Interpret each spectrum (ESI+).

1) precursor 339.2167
321.2054   669, 289.1795   858 = C18H25O3+ (loss of CH6O2), 274.9749   519, 181.1225   310 = C11H17O2+, 98.9758   407, 95.0860   359 = C7H11+, 93.0704   402 = C7H9+, 91.0547   305 = C7H7+, 85.0290   999 = C4H5O2+, 81.0705   892 = C6H9+, 79.0549   427 = C6H7+, 69.0707   373 = C5H9+, 67.0550   436 = C5H7+, 55.0551   417 = C4H7+
Interpretation: Ion C19H31O5+, likely [M+H]+ of C19H30O5; structure open. CE 27.5.

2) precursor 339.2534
321.2422   999 = C20H33O3+ (loss of H2O), 303.2320   351 = C20H31O2+ (loss of 2 H2O), 289.1800   265, 179.1432   251 = C12H19O+, 123.0808   287 = C8H11O+, 109.0653   482 = C7H9O+, 107.0861   178 = C8H11+, 95.0861   293 = C7H11+, 93.0705   191 = C7H9+, 81.0706   813 = C6H9+, 79.0550   254 = C6H7+, 69.0707   206 = C5H9+, 67.0551   167 = C5H7+, 55.0551   167 = C4H7+
Interpretation: Ion C20H35O4+, likely [M+H]+ of C20H34O4; structure open. CE 27.5.

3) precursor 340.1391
340.1390   117 = C16H22NO7+ precursor, 178.0863   999 = C10H12NO2+
Interpretation: Ion formula probably C16H22NO7+. CE 27.5.

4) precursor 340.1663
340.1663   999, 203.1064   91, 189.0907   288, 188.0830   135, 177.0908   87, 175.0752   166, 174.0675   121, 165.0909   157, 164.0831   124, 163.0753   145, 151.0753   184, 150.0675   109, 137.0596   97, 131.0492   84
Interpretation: Tentative formulas, best first: C19H22N3O3+ 0.24. CE 27.5.

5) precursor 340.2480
322.2745   628, 189.0910   833, 175.0752   553 = C11H11O2+, 163.0754   564 = C10H11O2+, 151.1115   973 = C10H15O+, 151.0756   999 = C9H11O2+, 150.0676   564 = C9H10O2+•, 135.0443   496 = C8H7O2+, 133.1012   795 = C10H13+, 109.1016   682 = C8H13+, 105.0704   613 = C8H9+, 95.0861   504 = C7H11+, 81.0705   670 = C6H9+, 67.0551   628 = C5H7+
Interpretation: Ion C19H34NO4+, likely [M+NH4]+ of C19H30O4; structure open. CE 27.5.
Chance of each structure for C19H30O4 [M+NH4]+: 8-Gingerol, CCCCCCCC(O)CC(=O)CCc1ccc(O)c(OC)c1, p=0.17 | something else, p=0.83

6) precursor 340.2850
340.2848   365 = C20H38NO3+ precursor, 322.2742   413 = C20H36NO2+ (loss of H2O), 214.1438   160 = C11H20NO3+, 196.1335   125 = C11H18NO2+, 109.1015   73 = C8H13+, 107.0860   73 = C8H11+, 95.0861   109 = C7H11+, 93.0705   84 = C7H9+, 81.0705   132 = C6H9+, 79.0550   102 = C6H7+, 69.0707   115 = C5H9+, 67.0551   158 = C5H7+, 62.0609   999 = C2H8NO+, 55.0552   84 = C4H7+
Interpretation: Ion C20H38NO3+, likely [M+H]+ of C20H37NO3; structure open. CE 27.5.

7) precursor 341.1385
341.1375   186 = C20H21O5+ precursor, 323.1277   329 = C20H19O4+ (loss of H2O), 311.1272   125, 291.1014   298 = C19H15O3+ (loss of CH6O2), 279.1016   140 = C18H15O3+ (loss of C2H6O2), 263.1065   128 = C18H15O2+ (loss of C2H6O3), 248.0829   130 = C17H12O2+•, 231.0802   151 = C17H11O+, 219.0805   111 = C16H11O+, 217.0858   183 = C13H13O3+, 203.0854   106 = C16H11+, 189.0908   119 = C12H13O2+, 187.0753   319 = C12H11O2+, 137.0597   999 = C8H9O2+
Interpretation: [M+H-H2O]+ of C20H22O6, probably pinoresinol, COc1cc(C2OCC3C(c4ccc(O)c(OC)c4)OCC23)ccc1O. CE 27.5.
Chance of each structure for C20H22O6 [M+H-H2O]+: pinoresinol, COc1cc(C2OCC3C(c4ccc(O)c(OC)c4)OCC23)ccc1O, p=0.71 | COc1cc(C2c3cc(O)c(OC)cc3CC3C(O)OCC23)ccc1O, p=0.08 | COc1cc(C2c3cc(O)c(OC)cc3C(O)C3COCC23)ccc1O, p=0.07 | something else, p=0.14

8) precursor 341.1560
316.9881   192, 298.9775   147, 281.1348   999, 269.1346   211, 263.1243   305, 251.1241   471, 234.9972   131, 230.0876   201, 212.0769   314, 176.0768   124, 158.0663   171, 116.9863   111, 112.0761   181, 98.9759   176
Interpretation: Precursor loses C2H4O2 to 281.1348. Low-mass fragments fit 112.0761 C6H10NO+. CE 27.5.

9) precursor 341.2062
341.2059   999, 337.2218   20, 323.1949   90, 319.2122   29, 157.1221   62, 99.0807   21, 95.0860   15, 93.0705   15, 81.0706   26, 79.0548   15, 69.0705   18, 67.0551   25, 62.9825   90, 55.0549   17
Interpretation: Precursor loses H2O to 323.1949. Low-mass fragments fit 157.1221 C9H17O2+, 99.0807 C6H11O+, 95.0860 C7H11+, 93.0705 C7H9+, 79.0548 C6H7+. CE 27.5.

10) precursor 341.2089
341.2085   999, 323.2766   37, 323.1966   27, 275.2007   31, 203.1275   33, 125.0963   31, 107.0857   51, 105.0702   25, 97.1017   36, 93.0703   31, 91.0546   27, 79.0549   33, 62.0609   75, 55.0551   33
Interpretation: Low-mass fragments fit 125.0963 C8H13O+, 107.0857 C8H11+, 105.0702 C8H9+, 97.1017 C7H13+, 93.0703 C7H9+, 91.0546 C7H7+. Possible markers: 91.0546 (benzyl or tropylium). CE 27.5.

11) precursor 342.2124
314.1384   68, 265.0857   54, 163.1329   999 = C8H19O3+, 132.1020   85, 107.0707   360 = C4H11O3+, 101.0965   150 = C6H13O+, 89.0603   335 = C4H9O2+, 86.0969   165, 85.0290   195 = C4H5O2+, 83.0862   51 = C6H11+, 70.0659   194, 69.0343   67 = C4H5O+, 57.0707   131 = C4H9+, 55.0552   80 = C4H7+
Interpretation: Likely CCCCOCCOCCOC1OC(CO)C(O)C(O)C1O or a close isomer (C14H28O8, [M+NH4]+). CE 27.5.
Chance of each structure for C14H28O8 [M+NH4]+: CCCCOCCOCCOC1OC(CO)C(O)C(O)C1O, p=0.70 | something else, p=0.30

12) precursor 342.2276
289.1799   602 = C18H25O3+ (loss of 2 H2O + NH3), 221.1170   383, 189.1116   396 = C9H17O4+, 159.0804   999 = C11H11O+, 125.0965   414 = C8H13O+, 97.1017   425 = C7H13+, 95.0496   450 = C6H7O+, 91.0548   429 = C7H7+, 83.0862   374 = C6H11+, 81.0705   462 = C6H9+, 79.0549   524 = C6H7+, 69.0707   391 = C5H9+, 67.0551   655 = C5H7+, 55.0551   776 = C4H7+
Interpretation: Ion C18H32NO5+, likely [M+NH4]+ of C18H28O5; structure open. CE 27.5.

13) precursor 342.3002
342.3000   387 = C20H40NO3+ precursor, 298.2737   254 = C18H36NO2+ (loss of C2H4O), 280.2633   186 = C18H34NO+ (loss of C2H6O2), 203.1276   186, 107.0859   249 = C8H11+, 97.1016   178 = C7H13+, 95.0860   189 = C7H11+, 93.0703   133 = C7H9+, 88.0763   653 = C4H10NO+, 81.0706   198 = C6H9+, 69.0706   145 = C5H9+, 67.0550   193 = C5H7+, 60.0452   999 = C2H6NO+, 55.0551   199 = C4H7+
Interpretation: Ion formula probably C20H40NO3+. CE 27.5.

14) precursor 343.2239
343.2242   999 = C20H32NaO3+ precursor, 121.0650   22 = C8H9O+, 107.0859   22 = C8H11+, 95.0862   33 = C7H11+, 95.0495   18 = C6H7O+, 93.0704   34 = C7H9+, 91.0548   21 = C7H7+, 83.0497   26 = C5H7O+, 81.0706   31 = C6H9+, 81.0342   25 = C5H5O+, 79.0549   30 = C6H7+, 67.0550   42 = C5H7+, 59.0499   24 = C3H7O+, 55.0551   26 = C4H7+
Interpretation: Ion formula probably C20H32NaO3+. CE 27.5.

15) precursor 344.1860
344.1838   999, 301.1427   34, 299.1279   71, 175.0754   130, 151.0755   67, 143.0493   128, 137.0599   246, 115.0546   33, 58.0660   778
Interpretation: Low-mass fragments fit 151.0755 C9H11O2+, 137.0599 C8H9O2+. CE 27.5.

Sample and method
Species named by the depositors: Rostellularia procumbens
Instrument: Q Exactive
Project: Reference metabolome of Rostellularia procumbens, several tissues, redundant spectra removed
